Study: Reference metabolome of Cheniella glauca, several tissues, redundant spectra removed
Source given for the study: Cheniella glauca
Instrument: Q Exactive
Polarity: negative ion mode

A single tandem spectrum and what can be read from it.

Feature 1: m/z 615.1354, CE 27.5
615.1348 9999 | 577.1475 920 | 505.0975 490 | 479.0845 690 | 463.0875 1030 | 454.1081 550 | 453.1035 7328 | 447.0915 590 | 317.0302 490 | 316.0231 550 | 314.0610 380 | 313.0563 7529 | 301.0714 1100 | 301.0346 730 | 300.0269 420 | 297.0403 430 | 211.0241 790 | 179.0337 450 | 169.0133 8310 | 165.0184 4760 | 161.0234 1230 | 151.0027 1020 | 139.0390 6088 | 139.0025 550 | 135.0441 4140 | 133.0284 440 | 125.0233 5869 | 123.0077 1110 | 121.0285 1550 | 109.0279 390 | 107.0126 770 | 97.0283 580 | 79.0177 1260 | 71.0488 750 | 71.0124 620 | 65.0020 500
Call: Ion C29H27O15-, likely [M-H]- of C29H28O15; structure open.
